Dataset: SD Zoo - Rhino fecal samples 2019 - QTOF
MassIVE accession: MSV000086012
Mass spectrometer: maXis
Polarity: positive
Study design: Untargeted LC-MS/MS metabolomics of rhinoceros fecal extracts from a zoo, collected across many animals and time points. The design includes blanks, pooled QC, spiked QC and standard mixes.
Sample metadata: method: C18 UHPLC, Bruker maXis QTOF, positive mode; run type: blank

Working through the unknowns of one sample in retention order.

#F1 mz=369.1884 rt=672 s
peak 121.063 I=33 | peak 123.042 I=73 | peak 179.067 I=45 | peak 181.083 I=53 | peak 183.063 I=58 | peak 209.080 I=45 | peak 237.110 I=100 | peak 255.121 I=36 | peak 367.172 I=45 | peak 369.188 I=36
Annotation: Tentative composition C19H29O7+. This scan alone may not settle the call. Much of the strong signal is not assigned to this ion.

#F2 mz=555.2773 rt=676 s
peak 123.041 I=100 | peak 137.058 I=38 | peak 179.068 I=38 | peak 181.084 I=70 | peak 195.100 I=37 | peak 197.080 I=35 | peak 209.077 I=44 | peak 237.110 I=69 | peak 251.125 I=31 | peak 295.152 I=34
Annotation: Formula candidates: C26H44NaO11+ (score 0.12, explains 92%).

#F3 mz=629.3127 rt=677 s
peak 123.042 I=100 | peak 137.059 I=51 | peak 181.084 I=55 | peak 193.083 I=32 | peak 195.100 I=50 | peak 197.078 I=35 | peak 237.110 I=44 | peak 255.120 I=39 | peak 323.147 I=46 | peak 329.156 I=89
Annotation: Formula candidates: C29H50NaO13+ (score 0.10, explains 100%).

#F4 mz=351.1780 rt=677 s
peak 123.042 I=34 | peak 181.084 I=27 | peak 193.084 I=23 | peak 223.095 I=27 | peak 235.094 I=76 <C11H16NaO4+> | peak 237.109 I=36 | peak 291.159 I=30 | peak 293.136 I=100 <C14H22NaO5+ (loss of C3H6O)> | peak 349.198 I=54 | peak 351.179 I=78 <precursor>
Annotation: Ion C17H28NaO6+, likely [M+Na]+ of C17H28O6; structure open. Confidence 0.81.

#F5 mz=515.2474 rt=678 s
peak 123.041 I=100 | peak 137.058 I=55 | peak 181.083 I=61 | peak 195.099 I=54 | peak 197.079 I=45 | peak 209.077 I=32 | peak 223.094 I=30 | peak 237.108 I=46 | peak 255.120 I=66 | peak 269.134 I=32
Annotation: Tentative composition C21H35N6O9+. The call may need more than this one scan. Confidence 0.60.

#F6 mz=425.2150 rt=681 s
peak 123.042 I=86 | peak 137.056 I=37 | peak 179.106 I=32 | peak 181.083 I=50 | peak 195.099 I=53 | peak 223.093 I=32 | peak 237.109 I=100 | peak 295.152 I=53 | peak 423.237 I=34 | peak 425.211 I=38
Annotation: Ion C20H34NaO8+, likely [M+Na]+ of C20H34O8; structure open. Confidence 0.89.

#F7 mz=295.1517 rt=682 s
peak 123.042 I=17 | peak 179.067 I=91 | peak 181.082 I=9 | peak 195.101 I=28 | peak 207.099 I=9 <C10H16NaO3+ (loss of C4H8O2)> | peak 235.094 I=30 <C11H16NaO4+ (loss of C3H8O)> | peak 235.131 I=18 | peak 237.110 I=100 | peak 293.135 I=19 | peak 295.149 I=23
Annotation: Tentative composition C14H24NaO5+. Confidence 0.80.
Structure candidates for C14H24O5 [M+Na]+, most likely first: 1,2-bis[(4S)-2,2-dimethyl-1,3-dioxolan-4-yl]but-3-en-2-ol, C=CC(O)(CC1COC(C)(C)O1)C1COC(C)(C)O1 (0.16); not listed (0.84)

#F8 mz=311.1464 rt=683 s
peak 123.042 I=40 | peak 125.021 I=25 <C4H6NaO3+> | peak 179.070 I=27 | peak 181.084 I=100 | peak 183.063 I=47 | peak 237.113 I=31 | peak 251.126 I=34 <C12H20NaO4+ (loss of C2H4O2)> | peak 253.142 I=35 | peak 309.130 I=44 | peak 311.150 I=28
Annotation: Tentative composition C14H24NaO6+. The call may need more than this one scan. Confidence 0.62.

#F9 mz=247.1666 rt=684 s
peak 107.062 I=6 | peak 124.087 I=100 <C6H10N3+> | peak 125.089 I=5 | peak 148.087 I=19 <C8H10N3+ (loss of C4H9N3)> | peak 149.093 I=5 | peak 165.113 I=19 <C8H13N4+ (loss of C4H6N2)> | peak 193.086 I=4
Annotation: Tentative composition C12H19N6+. Confidence 0.74.

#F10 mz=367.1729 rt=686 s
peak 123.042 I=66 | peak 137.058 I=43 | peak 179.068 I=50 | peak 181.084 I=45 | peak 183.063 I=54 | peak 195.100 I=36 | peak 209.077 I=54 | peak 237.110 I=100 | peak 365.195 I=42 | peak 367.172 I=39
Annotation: Tentative composition C19H23N6S+. This scan alone may not settle the call. Much of the strong signal is not assigned to this ion.

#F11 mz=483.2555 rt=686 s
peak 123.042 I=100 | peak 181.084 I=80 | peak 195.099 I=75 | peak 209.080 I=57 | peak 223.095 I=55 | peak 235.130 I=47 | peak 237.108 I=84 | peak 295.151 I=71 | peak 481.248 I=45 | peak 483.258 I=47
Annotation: Formula candidates: C23H40NaO9+ (score 0.10, explains 91%).

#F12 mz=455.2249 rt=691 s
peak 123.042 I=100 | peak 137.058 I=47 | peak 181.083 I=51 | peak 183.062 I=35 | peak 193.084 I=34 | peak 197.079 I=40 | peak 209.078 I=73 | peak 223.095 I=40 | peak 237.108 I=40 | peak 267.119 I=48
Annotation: Ion C21H36NaO9+, likely [M+Na]+ of C21H36O9; structure open. This scan alone may not settle the call. Confidence 0.75.

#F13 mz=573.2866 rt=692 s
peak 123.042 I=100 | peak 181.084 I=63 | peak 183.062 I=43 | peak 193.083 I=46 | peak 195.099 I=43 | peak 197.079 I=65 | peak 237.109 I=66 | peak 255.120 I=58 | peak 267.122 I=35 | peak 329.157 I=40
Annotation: Formula candidates: C26H46NaO12+ (score 0.10, explains 100%).

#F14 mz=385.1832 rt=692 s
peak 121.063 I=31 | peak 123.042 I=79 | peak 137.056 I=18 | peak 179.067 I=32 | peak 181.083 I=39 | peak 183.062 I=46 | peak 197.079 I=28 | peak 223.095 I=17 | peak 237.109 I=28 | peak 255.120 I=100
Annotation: Tentative composition C17H30NaO8+. Confidence 0.60.

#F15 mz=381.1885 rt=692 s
peak 121.064 I=39 | peak 123.042 I=85 | peak 179.105 I=37 | peak 181.083 I=40 | peak 209.078 I=100 | peak 223.094 I=46 | peak 237.111 I=38 | peak 251.125 I=38 <C12H20NaO4+> | peak 255.121 I=33 | peak 381.187 I=75 <precursor>
Annotation: Ion C18H30NaO7+, likely [M+Na]+ of C18H30O7; structure open. This scan alone may not settle the call. Confidence 0.89.
